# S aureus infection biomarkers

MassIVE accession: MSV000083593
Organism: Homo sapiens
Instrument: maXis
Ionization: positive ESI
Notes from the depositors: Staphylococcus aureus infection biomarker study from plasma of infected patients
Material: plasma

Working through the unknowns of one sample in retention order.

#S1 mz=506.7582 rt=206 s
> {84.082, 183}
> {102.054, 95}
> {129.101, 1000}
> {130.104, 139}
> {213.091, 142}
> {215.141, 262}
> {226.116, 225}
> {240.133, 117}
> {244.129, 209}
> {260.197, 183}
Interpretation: Fragments with one fitting formula: 102.054 C4H8NO2+, 84.082 C5H10N+. No formula scored well. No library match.

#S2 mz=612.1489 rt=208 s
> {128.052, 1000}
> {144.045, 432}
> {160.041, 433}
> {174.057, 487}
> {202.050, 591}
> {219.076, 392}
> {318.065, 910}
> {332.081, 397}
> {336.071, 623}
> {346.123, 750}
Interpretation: No formula scored well. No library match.

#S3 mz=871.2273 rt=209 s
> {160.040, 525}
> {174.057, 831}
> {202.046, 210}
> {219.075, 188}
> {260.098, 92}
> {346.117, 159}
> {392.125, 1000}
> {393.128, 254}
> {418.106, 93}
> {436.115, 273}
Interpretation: C38H43N6O14S2+; most likely C19H21N3O7S as [2M+H]+. No structure assigned. This ion alone may not settle the call.
Peak assignments: m/z 160.040 C9H6NO2+ | m/z 174.057 C7H12NO2S+ | m/z 219.075 C11H11N2O3+

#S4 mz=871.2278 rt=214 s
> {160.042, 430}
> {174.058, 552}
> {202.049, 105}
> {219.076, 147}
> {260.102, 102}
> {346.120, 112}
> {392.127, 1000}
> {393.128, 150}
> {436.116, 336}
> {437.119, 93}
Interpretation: Ion formula probably C38H43N6O14S2+. This ion alone may not settle the call.
Peak assignments: m/z 160.042 C6H10NO2S+ | m/z 174.058 C7H12NO2S+ | m/z 219.076 C11H11N2O3+

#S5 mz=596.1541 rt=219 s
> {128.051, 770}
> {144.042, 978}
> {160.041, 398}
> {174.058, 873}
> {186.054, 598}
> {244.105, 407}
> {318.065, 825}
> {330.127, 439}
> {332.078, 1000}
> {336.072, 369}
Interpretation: C25H30N3O12S+; most likely C25H29N3O12S as [M+H]+. No structure assigned. Likely class: Carboxylic acids and derivatives.
Peak assignments: m/z 128.051 C6H10NS+ | m/z 144.042 C9H6NO+ | m/z 160.041 C6H10NO2S+ | m/z 174.058 C7H12NO2S+ | m/z 244.105 C13H14N3O2+
Chance of each structure for C25H29N3O12S [M+H]+: 17% Cc1onc(-c2ccccc2)c1C(=O)NC(C(=O)O)C1NC(C(=O)OC2OC(C(=O)O)C(O)C(O)C2O)C(C)(C)S1 (in silico) | 83% not listed

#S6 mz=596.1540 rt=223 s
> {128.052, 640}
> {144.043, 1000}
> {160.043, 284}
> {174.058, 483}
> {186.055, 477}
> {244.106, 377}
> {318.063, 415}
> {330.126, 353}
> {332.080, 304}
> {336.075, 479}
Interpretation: C25H30N3O12S+; most likely C25H29N3O12S as [M+H]+. No structure assigned.
Peak assignments: m/z 128.052 C6H10NS+ | m/z 144.043 C9H6NO+ | m/z 160.043 C6H10NO2S+ | m/z 174.058 C7H12NO2S+ | m/z 244.106 C13H14N3O2+ | m/z 336.075 C12H18NO8S+
Chance of each structure for C25H29N3O12S [M+H]+: 17% Cc1onc(-c2ccccc2)c1C(=O)NC(C(=O)O)C1NC(C(=O)OC2OC(C(=O)O)C(O)C(O)C2O)C(C)(C)S1 (in silico) | 83% not listed

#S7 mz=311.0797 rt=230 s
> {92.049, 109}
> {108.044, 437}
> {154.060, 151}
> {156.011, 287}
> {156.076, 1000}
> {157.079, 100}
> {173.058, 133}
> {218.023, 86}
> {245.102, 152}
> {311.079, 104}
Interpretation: Likely Sulfadimethoxine, COc1cc(NS(=O)(=O)c2ccc(N)cc2)nc(OC)n1 (C12H14N4O4S, [M+H]+).
Peak assignments: m/z 92.049 C6H6N+ | m/z 108.044 C6H6NO+ | m/z 154.060 C6H8N3O2+ | m/z 156.011 C6H6NO2S+ | m/z 156.076 C6H10N3O2+ | m/z 218.023 C6H8N3O4S+ (C6H7N lost) | m/z 245.102 C12H13N4O2+ (H2O2S lost) | m/z 311.079 C12H15N4O4S+ precursor
Chance of each structure for C12H14N4O4S [M+H]+: 79% Sulfadimethoxine, COc1cc(NS(=O)(=O)c2ccc(N)cc2)nc(OC)n1 | 9% sulphamoprine, COc1cc(OC)nc(NS(=O)(=O)c2ccc(N)cc2)n1 | 5% Sulfadoxine, COc1ncnc(NS(=O)(=O)c2ccc(N)cc2)c1OC | 7% not listed

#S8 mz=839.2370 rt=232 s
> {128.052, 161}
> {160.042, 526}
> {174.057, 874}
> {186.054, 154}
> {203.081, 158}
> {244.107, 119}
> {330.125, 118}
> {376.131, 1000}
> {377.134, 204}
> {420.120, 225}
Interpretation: Tentatively Cc1onc(-c2ccccc2)c1C(=O)NC(C(=O)O)C1NC(C(=O)O)C(C)(C)S1 (C19H21N3O6S, [2M+H]+). This ion alone may not settle the call.
Peak assignments: m/z 128.052 C6H10NS+ | m/z 160.042 C6H10NO2S+ | m/z 174.057 C7H12NO2S+ | m/z 203.081 C11H11N2O2+

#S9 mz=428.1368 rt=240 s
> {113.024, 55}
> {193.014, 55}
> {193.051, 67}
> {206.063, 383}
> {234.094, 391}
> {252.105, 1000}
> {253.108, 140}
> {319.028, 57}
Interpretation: Ion formula probably C19H26NO8S+.
Peak assignments: m/z 113.024 C5H5O3+ | m/z 193.014 C6H9O5S+ | m/z 193.051 C7H13O4S+ | m/z 206.063 C11H12NOS+ | m/z 252.105 C13H18NO2S+

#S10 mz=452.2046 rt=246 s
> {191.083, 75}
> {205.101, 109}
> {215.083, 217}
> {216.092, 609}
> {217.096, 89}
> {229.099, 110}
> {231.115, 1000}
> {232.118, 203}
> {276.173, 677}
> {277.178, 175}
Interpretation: Tentatively C[N+](C)(CCC=C1c2ccccc2C=Cc2ccccc21)C1OC(C(=O)[O-])C(O)C(O)C1O (C26H29NO6, [M+H]+).
Peak assignments: m/z 191.083 C15H11+ | m/z 205.101 C16H13+ | m/z 215.083 C17H11+ | m/z 229.099 C18H13+ | m/z 231.115 C18H15+ | m/z 276.173 C20H22N+
Chance of each structure for C26H29NO6 [M+H]+: 61% C[N+](C)(CCC=C1c2ccccc2C=Cc2ccccc21)C1OC(C(=O)[O-])C(O)C(O)C1O | 39% not listed

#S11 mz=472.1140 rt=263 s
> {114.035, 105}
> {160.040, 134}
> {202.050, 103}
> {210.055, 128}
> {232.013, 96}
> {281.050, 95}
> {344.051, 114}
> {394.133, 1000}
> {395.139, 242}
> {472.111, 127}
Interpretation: C20H23N3NaO7S+; most likely C20H23N3O7S as [M+Na]+. No structure assigned. This ion alone may not settle the call.
Peak assignments: m/z 160.040 C4H11NNaO2S+ | m/z 281.050 C13H10N2NaO4+ | m/z 394.133 C19H21N3NaO5+ (CH2O2S lost) | m/z 472.111 C20H23N3NaO7S+ precursor

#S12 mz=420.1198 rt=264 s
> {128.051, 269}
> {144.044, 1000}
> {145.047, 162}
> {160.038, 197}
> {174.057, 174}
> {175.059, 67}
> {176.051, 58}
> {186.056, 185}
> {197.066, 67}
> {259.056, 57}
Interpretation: Likely Cc1onc(-c2ccccc2)c1C(=O)NC(C(=O)O)C1NC(C(=O)O)C(C)(C)S1 (C19H21N3O6S, [M+H]+).
Peak assignments: m/z 128.051 C6H10NS+ | m/z 144.044 C9H6NO+ | m/z 160.038 C9H6NO2+ | m/z 174.057 C7H12NO2S+ | m/z 176.051 C10H10NS+ | m/z 186.056 C8H12NO2S+ | m/z 259.056 C18H11S+
Chance of each structure for C19H21N3O6S [M+H]+: 83% Cc1onc(-c2ccccc2)c1C(=O)NC(C(=O)O)C1NC(C(=O)O)C(C)(C)S1 | 17% not listed

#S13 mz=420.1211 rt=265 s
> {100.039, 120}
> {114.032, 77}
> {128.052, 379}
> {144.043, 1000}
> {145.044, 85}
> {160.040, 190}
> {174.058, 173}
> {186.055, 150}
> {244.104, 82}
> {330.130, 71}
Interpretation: Likely Cc1onc(-c2ccccc2)c1C(=O)NC(C(=O)O)C1NC(C(=O)O)C(C)(C)S1 (C19H21N3O6S, [M+H]+).
Peak assignments: m/z 100.039 C4H6NO2+ | m/z 128.052 C6H10NS+ | m/z 144.043 C9H6NO+ | m/z 160.040 C9H6NO2+ | m/z 174.058 C7H12NO2S+ | m/z 330.130 C18H20NO5+ (CH2N2OS lost)
Chance of each structure for C19H21N3O6S [M+H]+: 85% Cc1onc(-c2ccccc2)c1C(=O)NC(C(=O)O)C1NC(C(=O)O)C(C)(C)S1 | 15% not listed

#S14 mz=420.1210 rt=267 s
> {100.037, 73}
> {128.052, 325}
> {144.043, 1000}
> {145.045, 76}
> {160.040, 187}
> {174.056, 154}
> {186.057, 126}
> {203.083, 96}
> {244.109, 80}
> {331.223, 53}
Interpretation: Likely Cc1onc(-c2ccccc2)c1C(=O)NC(C(=O)O)C1NC(C(=O)O)C(C)(C)S1 (C19H21N3O6S, [M+H]+). Likely class: Carboxylic acids and derivatives.
Peak assignments: m/z 128.052 C6H10NS+ | m/z 144.043 C9H6NO+ | m/z 186.057 C8H12NO2S+
Chance of each structure for C19H21N3O6S [M+H]+: 85% Cc1onc(-c2ccccc2)c1C(=O)NC(C(=O)O)C1NC(C(=O)O)C(C)(C)S1 | 15% not listed

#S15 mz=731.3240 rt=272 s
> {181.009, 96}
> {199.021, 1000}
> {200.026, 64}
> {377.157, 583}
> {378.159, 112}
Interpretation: Ion formula probably C36H52NaO14+.
Peak assignments: m/z 181.009 C6H6NaO5+ | m/z 199.021 C6H8NaO6+
